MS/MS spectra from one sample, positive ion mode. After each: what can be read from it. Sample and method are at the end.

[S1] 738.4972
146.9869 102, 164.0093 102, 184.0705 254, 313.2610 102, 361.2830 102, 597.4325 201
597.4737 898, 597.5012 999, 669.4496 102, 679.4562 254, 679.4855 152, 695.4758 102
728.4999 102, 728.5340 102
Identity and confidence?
Best ion formula, uncertain: C39H74NNaO8P+. A better scan would help confirm this. The spectrum may be mixed. It comes off at 147 s.

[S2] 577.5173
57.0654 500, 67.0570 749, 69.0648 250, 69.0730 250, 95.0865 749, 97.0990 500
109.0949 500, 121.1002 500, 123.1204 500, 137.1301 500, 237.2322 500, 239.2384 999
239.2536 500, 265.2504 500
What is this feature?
Best ion formula, uncertain: C37H69O4+. It comes off at 147 s.

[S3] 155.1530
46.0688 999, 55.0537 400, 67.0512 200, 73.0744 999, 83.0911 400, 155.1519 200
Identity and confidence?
Best ion formula, uncertain: C9H19N2+. A better scan would help confirm this. Much of the strong signal is not assigned to this ion. It comes off at 149 s.

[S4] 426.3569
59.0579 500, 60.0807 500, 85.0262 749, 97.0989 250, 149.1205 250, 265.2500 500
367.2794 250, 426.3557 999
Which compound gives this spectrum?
Composition C25H48NO4+; not identified further. It comes off at 149 s.

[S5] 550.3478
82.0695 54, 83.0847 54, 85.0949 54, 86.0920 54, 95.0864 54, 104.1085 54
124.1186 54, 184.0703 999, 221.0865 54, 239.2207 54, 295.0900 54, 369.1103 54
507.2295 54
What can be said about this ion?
Best ion formula, uncertain: C27H53NO8P+. This ion alone may not settle the call. The spectrum may be mixed. It comes off at 149 s.

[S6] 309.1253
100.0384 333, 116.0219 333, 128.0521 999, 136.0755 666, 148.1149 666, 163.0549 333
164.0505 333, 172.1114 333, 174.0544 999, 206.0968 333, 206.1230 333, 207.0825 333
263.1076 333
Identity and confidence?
[M+H]+ of C15H20N2O3S; best candidate, uncertain: benzylpenilloic acid, CC1(C)SC(CNC(=O)Cc2ccccc2)NC1C(=O)O. It comes off at 150 s.
Peak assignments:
- 100.0384 C4H6NO2+
- 128.0521 C6H10NS+
- 136.0755 C8H10NO+
- 163.0549 C13H7+
- 172.1114 C12H14N+
- 174.0544 C10H8NO2+
- 206.0968 C15H12N+
- 207.0825 C12H15OS+
Candidates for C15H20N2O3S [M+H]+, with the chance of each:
- benzylpenilloic acid, CC1(C)SC(CNC(=O)Cc2ccccc2)NC1C(=O)O: 0.64
- none of these: 0.36

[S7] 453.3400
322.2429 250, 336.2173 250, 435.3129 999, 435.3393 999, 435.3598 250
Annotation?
Best ion formula, uncertain: C24H45N4O4+. A better scan would help confirm this. It comes off at 150 s.

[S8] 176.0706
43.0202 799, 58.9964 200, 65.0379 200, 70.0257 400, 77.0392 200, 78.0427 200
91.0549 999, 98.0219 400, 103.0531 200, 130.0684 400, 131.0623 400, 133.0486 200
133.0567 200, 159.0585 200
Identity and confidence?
Best ion formula, uncertain: C10H10NO2+. A better scan would help confirm this. Much of the strong signal is not assigned to this ion. It comes off at 151 s.

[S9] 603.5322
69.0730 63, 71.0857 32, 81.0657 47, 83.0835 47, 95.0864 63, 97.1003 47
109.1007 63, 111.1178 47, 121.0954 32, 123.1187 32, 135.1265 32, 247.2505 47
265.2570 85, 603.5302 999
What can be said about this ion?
Composition C39H71O4+; not identified further. A better scan would help confirm this. It comes off at 151 s.

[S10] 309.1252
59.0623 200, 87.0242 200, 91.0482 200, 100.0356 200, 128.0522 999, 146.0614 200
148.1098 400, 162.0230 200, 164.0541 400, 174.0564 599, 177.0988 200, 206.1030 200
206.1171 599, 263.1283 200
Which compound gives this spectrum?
Likely benzylpenilloic acid, CC1(C)SC(CNC(=O)Cc2ccccc2)NC1C(=O)O (C15H20N2O3S, [M+H]+). Likely class: Carboxylic acids and derivatives. A better scan would help confirm this. It comes off at 151 s.
Peak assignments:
- 128.0522 C6H10NS+
- 162.0230 C5H8NO3S+
- 164.0541 C9H10NS+
- 206.1171 C12H16NO2+
Candidates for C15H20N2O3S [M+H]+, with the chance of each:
- benzylpenilloic acid, CC1(C)SC(CNC(=O)Cc2ccccc2)NC1C(=O)O: 0.73
- none of these: 0.27

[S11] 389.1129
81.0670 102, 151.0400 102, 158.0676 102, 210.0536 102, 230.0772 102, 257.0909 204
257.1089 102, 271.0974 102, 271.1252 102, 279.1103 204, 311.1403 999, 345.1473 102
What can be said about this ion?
Composition C17H22N2NaO5S+; not identified further. It comes off at 151 s.

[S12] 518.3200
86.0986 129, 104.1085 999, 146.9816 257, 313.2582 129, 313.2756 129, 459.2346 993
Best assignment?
Composition C24H50NNaO7P+; not identified further. A better scan would help confirm this. It comes off at 151 s.

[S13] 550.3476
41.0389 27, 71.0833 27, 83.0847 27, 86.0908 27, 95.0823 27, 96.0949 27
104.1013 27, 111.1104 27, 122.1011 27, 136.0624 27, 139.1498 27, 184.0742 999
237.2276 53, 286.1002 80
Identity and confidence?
Tentatively the lipid PC 19:1 (C27H52NO8P, [M+H]+). This ion alone may not settle the call. It comes off at 151 s.

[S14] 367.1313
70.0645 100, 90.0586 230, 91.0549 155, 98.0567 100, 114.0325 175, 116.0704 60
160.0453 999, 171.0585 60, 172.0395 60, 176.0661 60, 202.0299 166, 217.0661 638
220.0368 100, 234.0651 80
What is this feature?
C17H23N2O5S+; most likely C17H22N2O5S as [M+H]+. No structure assigned. A better scan would help confirm this. It comes off at 152 s.
Peak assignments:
- 70.0645 C4H8N+
- 91.0549 C7H7+
- 116.0704 C5H10NO2+
- 171.0585 C7H11N2OS+
- 172.0395 C10H6NO2+
Candidates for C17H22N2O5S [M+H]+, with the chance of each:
- COC(=O)C(NC(=O)Cc1ccccc1)C1NC(C(=O)O)C(C)(C)S1: 0.34
- none of these: 0.66

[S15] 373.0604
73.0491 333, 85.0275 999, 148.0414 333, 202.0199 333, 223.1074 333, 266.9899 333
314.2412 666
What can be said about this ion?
[M+K]+ of C16H18N2O4S; probably Penicillin G, CC1(C)SC2C(NC(=O)Cc3ccccc3)C(=O)N2C1C(=O)O or a near isomer. Likely class: Peptidomimetics. This ion alone may not settle the call. It comes off at 152 s.
Peak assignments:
- 85.0275 C4H5O2+
- 148.0414 C5H10NO2S+
- 223.1074 C11H15N2O3+

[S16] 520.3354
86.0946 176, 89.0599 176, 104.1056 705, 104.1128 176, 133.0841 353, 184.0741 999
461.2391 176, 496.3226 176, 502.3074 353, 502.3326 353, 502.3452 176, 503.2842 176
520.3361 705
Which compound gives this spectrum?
Best ion formula, uncertain: C26H51NO7P+. This spectrum alone may not be enough to confirm it. It comes off at 152 s.
Peak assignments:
- 104.1056 C5H14NO+
- 502.3326 C26H49NO6P+ loss of H2O
- 520.3361 precursor

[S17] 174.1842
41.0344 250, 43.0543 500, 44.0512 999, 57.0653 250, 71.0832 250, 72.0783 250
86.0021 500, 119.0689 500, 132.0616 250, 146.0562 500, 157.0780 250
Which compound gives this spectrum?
Best ion formula, uncertain: C10H24NO+. Much of the strong signal is not assigned to this ion. It comes off at 153 s.

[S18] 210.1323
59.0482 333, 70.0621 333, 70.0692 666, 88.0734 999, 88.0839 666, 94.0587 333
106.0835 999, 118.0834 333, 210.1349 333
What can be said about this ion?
Best ion formula, uncertain: C8H20NO5+. Much of the strong signal is not assigned to this ion. It comes off at 153 s.

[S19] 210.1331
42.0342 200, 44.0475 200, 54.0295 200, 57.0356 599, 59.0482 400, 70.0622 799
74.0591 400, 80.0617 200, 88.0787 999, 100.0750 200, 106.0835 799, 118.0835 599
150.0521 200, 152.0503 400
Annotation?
Best ion formula, uncertain: C8H20NO5+. This spectrum alone may not be enough to confirm it. Much of the strong signal is not assigned to this ion. It comes off at 153 s.

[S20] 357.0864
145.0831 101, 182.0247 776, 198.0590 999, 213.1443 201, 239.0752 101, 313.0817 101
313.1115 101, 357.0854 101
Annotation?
Tentatively Penicillin G, CC1(C)SC2C(NC(=O)Cc3ccccc3)C(=O)N2C1C(=O)O or a related isomer (C16H18N2O4S, [M+Na]+). A better scan would help confirm this. It comes off at 153 s.
Peak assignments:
- 198.0590 C9H12NO2S+
- 239.0752 C12H15O3S+
- 357.0854 precursor
Candidates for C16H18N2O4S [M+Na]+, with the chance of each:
- Penicillin G, CC1(C)SC2C(NC(=O)Cc3ccccc3)C(=O)N2C1C(=O)O: 0.69
- CC1(C)SC(C2N=C(Cc3ccccc3)OC2=O)NC1C(=O)O: 0.04
- benzylpenillic acid, CC1(C)SC2C(C(=O)O)N=C(Cc3ccccc3)N2C1C(=O)O: 0.03
- none of these: 0.24

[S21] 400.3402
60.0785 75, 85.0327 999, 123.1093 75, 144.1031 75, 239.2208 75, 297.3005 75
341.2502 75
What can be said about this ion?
Composition C23H46NO4+; not identified further. A better scan would help confirm this. Much of the strong signal is not assigned to this ion. It comes off at 154 s.

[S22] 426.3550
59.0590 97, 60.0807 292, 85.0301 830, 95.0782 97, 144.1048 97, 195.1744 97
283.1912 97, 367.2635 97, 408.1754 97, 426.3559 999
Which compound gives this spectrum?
Composition C25H48NO4+; not identified further. A better scan would help confirm this. It comes off at 154 s.

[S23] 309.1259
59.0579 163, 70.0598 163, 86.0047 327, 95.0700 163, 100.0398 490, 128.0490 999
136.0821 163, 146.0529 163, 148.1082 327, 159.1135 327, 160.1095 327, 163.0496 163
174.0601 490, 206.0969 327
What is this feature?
[M+H]+ of C15H20N2O3S; best candidate, uncertain: benzylpenilloic acid, CC1(C)SC(CNC(=O)Cc2ccccc2)NC1C(=O)O. A better scan would help confirm this. It comes off at 154 s.
Peak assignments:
- 86.0047 C3H4NS+
- 100.0398 C4H6NO2+
- 128.0490 C9H6N+
- 159.1135 C7H15N2O2+
- 163.0496 C8H7N2O2+
- 206.0969 C15H12N+
Candidates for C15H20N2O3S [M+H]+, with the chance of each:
- benzylpenilloic acid, CC1(C)SC(CNC(=O)Cc2ccccc2)NC1C(=O)O: 0.53
- none of these: 0.47

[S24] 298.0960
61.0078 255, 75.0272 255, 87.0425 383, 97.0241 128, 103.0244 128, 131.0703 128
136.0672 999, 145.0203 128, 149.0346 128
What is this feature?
[M+H]+ of C11H15N5O3S; best candidate, uncertain: 5'-methylthioadenosine, CSCC1OC(n2cnc3c(N)ncnc32)C(O)C1O. It comes off at 155 s.
Peak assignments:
- 75.0272 C3H7S+
- 131.0703 C6H11O3+
- 149.0346 C7H5N2O2+
Candidates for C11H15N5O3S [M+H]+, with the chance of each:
- 5'-methylthioadenosine, CSCC1OC(n2cnc3c(N)ncnc32)C(O)C1O: 0.64
- none of these: 0.36

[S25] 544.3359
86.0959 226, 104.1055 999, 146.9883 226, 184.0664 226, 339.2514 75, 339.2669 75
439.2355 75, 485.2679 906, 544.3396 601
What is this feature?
Likely the lipid LPC 20:4 (C28H50NO7P, [M+H]+). A better scan would help confirm this. It comes off at 155 s.
Peak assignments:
- 86.0959 C5H12N+
- 104.1055 C5H14NO+
- 339.2514 C20H35O4+
- 339.2669 C17H40O4P+
- 485.2679 C25H42O7P+ loss of C3H9N
- 544.3396 precursor

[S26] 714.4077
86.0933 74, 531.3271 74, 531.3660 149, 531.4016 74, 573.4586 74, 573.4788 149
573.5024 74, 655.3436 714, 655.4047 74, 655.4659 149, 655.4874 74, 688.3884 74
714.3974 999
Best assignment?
Best ion formula, uncertain: C35H66KNO9P+. This ion alone may not settle the call. It comes off at 156 s.

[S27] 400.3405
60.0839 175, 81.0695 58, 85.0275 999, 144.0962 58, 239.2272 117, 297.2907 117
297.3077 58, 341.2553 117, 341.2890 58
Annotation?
Composition C23H46NO4+; not identified further. Likely class: Fatty Acyls. A better scan would help confirm this. It comes off at 156 s.
Peak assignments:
- 81.0695 C6H9+
- 85.0275 C4H5O2+

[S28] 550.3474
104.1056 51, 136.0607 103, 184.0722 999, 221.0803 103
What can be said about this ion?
Best ion formula, uncertain: C27H53NO8P+. Likely class: Glycerophospholipids. It comes off at 156 s.
Peak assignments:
- 104.1056 C5H14NO+
- 136.0607 C4H10NO4+
- 184.0722 C5H15NO4P+
- 221.0803 C12H13O4+

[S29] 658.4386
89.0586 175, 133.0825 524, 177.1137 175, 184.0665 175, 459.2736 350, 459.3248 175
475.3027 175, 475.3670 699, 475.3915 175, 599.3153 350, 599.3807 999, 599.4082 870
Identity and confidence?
Best ion formula, uncertain: C33H66NNaO8P+. This ion alone may not settle the call. It comes off at 156 s.

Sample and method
Species: Homo sapiens
Mass spectrometer: ABI Sciex 6600 TripleTOF
Material: Cultured cells
Genotype: wild type
Strain: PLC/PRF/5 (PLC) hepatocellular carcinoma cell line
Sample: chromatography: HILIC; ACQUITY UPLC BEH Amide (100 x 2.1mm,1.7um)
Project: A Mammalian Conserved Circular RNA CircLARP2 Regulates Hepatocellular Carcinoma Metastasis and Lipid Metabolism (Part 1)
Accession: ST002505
